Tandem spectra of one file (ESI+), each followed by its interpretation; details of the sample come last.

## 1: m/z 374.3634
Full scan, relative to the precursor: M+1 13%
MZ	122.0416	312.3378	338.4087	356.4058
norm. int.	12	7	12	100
Ion formula probably C22H48NO3+. This scan alone may not settle the call. Much of the strong signal is not assigned to this ion. Eluted at 4791 s. Collision energy 35.

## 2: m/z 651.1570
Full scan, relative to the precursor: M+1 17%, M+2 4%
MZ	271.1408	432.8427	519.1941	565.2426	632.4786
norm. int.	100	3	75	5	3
Composition C29H31O17+; not identified further. This scan alone may not settle the call. Eluted at 4808 s. Collision energy 35.

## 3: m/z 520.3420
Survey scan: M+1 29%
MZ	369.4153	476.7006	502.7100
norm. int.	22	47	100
Ion formula probably C26H51NO7P+. This scan alone may not settle the call. Much of the strong signal is not assigned to this ion. Eluted at 4854 s. Collision energy 35.

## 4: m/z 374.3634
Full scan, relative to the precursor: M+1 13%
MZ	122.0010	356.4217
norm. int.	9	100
Ion formula probably C22H48NO3+. This scan alone may not settle the call. Much of the strong signal is not assigned to this ion. Eluted at 4788 s. Collision energy 35.

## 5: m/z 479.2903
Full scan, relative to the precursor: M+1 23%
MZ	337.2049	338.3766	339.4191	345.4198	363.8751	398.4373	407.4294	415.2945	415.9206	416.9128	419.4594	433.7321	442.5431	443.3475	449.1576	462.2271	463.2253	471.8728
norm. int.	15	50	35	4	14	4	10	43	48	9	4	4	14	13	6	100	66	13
Ion formula probably C29H39N2O4+. Much of the strong signal is not assigned to this ion. Eluted at 4777 s. Collision energy 35.

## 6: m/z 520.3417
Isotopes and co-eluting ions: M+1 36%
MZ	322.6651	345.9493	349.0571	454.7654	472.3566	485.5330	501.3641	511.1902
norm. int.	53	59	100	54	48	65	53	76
Ion formula probably C26H51NO7P+. This scan alone may not settle the call. Much of the strong signal is not assigned to this ion. Eluted at 4852 s. Collision energy 35.

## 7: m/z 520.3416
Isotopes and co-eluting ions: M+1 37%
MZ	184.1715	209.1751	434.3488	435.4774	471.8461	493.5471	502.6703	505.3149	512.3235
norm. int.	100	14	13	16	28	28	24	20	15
Ion formula probably C26H51NO7P+. This scan alone may not settle the call. Much of the strong signal is not assigned to this ion. Eluted at 4879 s. Collision energy 35.

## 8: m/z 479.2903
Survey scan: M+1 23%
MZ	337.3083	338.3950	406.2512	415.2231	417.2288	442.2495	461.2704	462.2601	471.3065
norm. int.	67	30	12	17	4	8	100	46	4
Ion formula probably C29H39N2O4+. This scan alone may not settle the call. Much of the strong signal is not assigned to this ion. Eluted at 4776 s. Collision energy 35.

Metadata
Listed for the study as a whole: Petroselinum crispum, blank sample
Mass spectrometer: LTQ-FT (Thermo Fisher Scientific)
This injection: tissue: root; cultivar: Paramount; treatment: cultivation shelf grown, 15N labeled; organism: Petroselinum crispum
Study: LC-MS analysis of parsley
